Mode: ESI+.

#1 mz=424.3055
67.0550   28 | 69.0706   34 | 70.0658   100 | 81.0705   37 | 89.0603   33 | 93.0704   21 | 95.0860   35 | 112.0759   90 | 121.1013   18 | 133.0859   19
Likely formula C24H41NO5 ([M+H]+, ion C24H42NO5+). Observed at 6.7 min.

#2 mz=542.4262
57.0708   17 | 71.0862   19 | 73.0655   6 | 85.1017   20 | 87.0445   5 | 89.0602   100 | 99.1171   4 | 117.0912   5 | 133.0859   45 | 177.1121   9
Tentatively CCCCCCCCCCCOCCOCCOCCOCCOCCOCCOCCOCCO or a related isomer (C27H56O9, [M+NH4]+). Likely class: Organooxygen compounds. Observed at 6.7 min.
Possible structures for C27H56O9 [M+NH4]+ (probability): CCCCCCCCCCCOCCOCCOCCOCCOCCOCCOCCOCCO (60%); something else (40%)

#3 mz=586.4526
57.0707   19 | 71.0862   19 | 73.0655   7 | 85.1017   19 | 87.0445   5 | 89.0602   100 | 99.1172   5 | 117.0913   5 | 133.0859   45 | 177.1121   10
Tentatively CCCCCCCCCCCOCCOCCOCCOCCOCCOCCOCCOCCOCCO or a related isomer (C29H60O10, [M+NH4]+). Likely class: Organooxygen compounds. Observed at 6.7 min.
Possible structures for C29H60O10 [M+NH4]+ (probability): CCCCCCCCCCCOCCOCCOCCOCCOCCOCCOCCOCCOCCO (61%); something else (39%)

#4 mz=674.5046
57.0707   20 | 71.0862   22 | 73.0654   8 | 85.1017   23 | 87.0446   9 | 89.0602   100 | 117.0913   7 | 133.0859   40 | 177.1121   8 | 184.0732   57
Small ions: 133.0859 C6H13O3+, 117.0913 C6H13O2+, 89.0602 C4H9O2+, 87.0446 C4H7O2+, 85.1017 C6H13+. No confident formula. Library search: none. Observed at 6.7 min.

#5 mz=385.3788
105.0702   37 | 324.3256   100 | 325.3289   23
Ion formula probably C23H49N2O2+. Observed at 6.9 min.

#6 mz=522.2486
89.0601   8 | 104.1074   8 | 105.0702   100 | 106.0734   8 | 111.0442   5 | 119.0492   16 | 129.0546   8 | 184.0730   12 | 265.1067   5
Small ions: 129.0546 C6H9O3+, 105.0702 C8H9+, 104.1074 C5H14NO+, 89.0601 C4H9O2+. Candidate ion formulas, none certain: C30H36NO7+, score 0.77. If right, neutral C30H35NO7, [M+H]+. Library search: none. Observed at 6.6 min.

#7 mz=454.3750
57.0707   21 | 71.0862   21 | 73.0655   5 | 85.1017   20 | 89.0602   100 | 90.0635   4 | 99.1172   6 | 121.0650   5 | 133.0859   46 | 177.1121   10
Tentatively CCCCCCCCCCCOCCOCCOCCOCCOCCOCCO or a related isomer (C23H48O7, [M+NH4]+). Likely class: Organooxygen compounds. Observed at 6.8 min.
Possible structures for C23H48O7 [M+NH4]+ (probability): CCCCCCCCCCCOCCOCCOCCOCCOCCOCCO (65%); something else (35%)

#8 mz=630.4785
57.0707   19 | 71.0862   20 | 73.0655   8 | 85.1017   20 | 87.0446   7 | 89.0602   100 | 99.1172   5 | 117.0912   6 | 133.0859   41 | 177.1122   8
Tentatively CCCCCCCCCCCOCCOCCOCCOCCOCCOCCOCCOCCOCCOCCO or a related isomer (C31H64O11, [M+NH4]+). Observed at 6.7 min.
Possible structures for C31H64O11 [M+NH4]+ (probability): CCCCCCCCCCCOCCOCCOCCOCCOCCOCCOCCOCCOCCOCCO (61%); something else (39%)

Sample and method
Listed for the study as a whole: Alternaria sp. CIGOM4, Penicillium echinulatum CONTIG4, Biatriospora sp. CIGOM2, Penicillium sp. CIGOM10
Acquired on: Q Exactive Plus
Study design: Fungal strains from deep-sea sediments of the Gulf of Mexico were grown on rice medium under different temperature and light conditions (OSMAC) to explore chemical diversity and antimicrobial potential. Extracts were profiled by LC-MS/MS and molecular networking.
Extract: methanol-chloroform 1:1, defatted with hexane
Material: fungal solid rice culture extract
Title: SELECTED DEEP SEA SEDIMENT FUNGI CIGOM 20211012
Tags: marine fungi, deep-sea sediments, metabolomics
